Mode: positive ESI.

MsmsSpectrum(title="F1", z="1+", precursor=163.0482, mass_to_charge=[60.0813, 80.9481, 82.0140, 82.9451, 85.0287, 100.0246, 102.0917, 103.0393, 116.9666, 117.0703, 118.0354, 119.0585, 123.0407, 139.9829, 140.0305, 140.9730, 145.0654, 163.0479], i=[31, 41, 12, 7, 11, 100, 11, 46, 7, 6, 41, 28, 9, 20, 18, 8, 14, 56], assignment=["", "", "", "", "C4H5O2+ (loss of C2H3N2Na)", "", "", "", "", "", "", "C5H8N2Na+ (loss of CO2)", "", "", "", "", "", "precursor"])
Result: Ion formula probably C6H8N2NaO2+. Estimated probability 0.77. Retention time: 3.4 min.

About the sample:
Source: Mus musculus
MS platform: Q Exactive
Preparation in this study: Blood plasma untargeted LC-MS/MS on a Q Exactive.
Run details: time: 10 weeks; material: blood plasma
Study: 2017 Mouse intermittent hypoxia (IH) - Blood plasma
